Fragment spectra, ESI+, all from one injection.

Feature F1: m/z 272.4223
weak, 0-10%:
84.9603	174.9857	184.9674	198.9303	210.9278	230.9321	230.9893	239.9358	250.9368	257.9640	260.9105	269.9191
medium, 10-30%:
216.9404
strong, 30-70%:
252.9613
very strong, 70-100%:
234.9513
Reads as inorganic or metal-containing ion. Estimated probability 0.80. Elutes at 29 s.

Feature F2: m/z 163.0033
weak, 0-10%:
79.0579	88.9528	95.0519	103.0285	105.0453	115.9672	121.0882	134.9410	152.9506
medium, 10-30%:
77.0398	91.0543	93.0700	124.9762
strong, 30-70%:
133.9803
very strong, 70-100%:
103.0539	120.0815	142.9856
Reads as inorganic or metal-containing ion. This scan alone may not settle the call. Estimated probability 0.74. Elutes at 33 s.

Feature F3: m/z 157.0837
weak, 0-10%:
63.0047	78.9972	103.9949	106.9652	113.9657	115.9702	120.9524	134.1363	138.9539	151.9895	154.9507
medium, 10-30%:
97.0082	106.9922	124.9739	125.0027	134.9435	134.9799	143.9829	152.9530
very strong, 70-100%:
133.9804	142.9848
Best ion formula, uncertain: C6H14NaO3+. This spectrum alone may not be enough to confirm it. Much of the strong signal is not assigned to this ion. Elutes at 40 s.

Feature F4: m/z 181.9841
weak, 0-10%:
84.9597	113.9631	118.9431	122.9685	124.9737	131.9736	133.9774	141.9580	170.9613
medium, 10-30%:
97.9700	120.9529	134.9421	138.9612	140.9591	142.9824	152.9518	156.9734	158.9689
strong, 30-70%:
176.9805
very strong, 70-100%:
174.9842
Reads as inorganic or metal-containing ion. Estimated probability 0.80. Elutes at 93 s.

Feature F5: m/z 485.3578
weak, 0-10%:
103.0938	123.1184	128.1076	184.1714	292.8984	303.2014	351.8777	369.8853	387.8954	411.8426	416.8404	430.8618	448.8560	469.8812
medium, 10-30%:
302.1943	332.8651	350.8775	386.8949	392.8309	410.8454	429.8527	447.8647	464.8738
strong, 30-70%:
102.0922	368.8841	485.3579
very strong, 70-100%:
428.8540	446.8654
Likely formula C26H48N2O6 ([M+H]+, ion C26H49N2O6+). Much of the strong signal is not assigned to this ion. Elutes at 103 s.

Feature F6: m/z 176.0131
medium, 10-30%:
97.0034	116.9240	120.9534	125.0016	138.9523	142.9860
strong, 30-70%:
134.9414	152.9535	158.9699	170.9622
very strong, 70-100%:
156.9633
Reads as inorganic or metal-containing ion. Estimated probability 0.80. Elutes at 106 s.

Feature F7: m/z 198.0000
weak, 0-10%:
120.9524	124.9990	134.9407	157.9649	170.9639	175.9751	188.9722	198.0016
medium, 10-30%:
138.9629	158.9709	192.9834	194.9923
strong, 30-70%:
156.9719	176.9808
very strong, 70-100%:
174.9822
Reads as inorganic or metal-containing ion. Estimated probability 0.80. Elutes at 107 s.

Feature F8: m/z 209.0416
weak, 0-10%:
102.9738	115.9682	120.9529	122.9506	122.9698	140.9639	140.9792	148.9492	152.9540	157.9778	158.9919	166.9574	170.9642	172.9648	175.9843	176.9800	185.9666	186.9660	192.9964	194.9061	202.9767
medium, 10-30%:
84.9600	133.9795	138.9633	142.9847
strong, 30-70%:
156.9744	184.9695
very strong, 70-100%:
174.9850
Reads as inorganic or metal-containing ion. Estimated probability 0.80. Elutes at 117 s.

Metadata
Source: Mus musculus
Instrument: impact
Study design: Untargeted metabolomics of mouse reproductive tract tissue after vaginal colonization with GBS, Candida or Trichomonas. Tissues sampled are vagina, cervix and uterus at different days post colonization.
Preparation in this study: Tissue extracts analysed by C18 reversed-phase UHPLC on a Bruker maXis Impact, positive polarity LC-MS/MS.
Treatment: GBS colonization
Material: uterus
Method: C18 RP-UHPLC positive maXis Impact
Keywords: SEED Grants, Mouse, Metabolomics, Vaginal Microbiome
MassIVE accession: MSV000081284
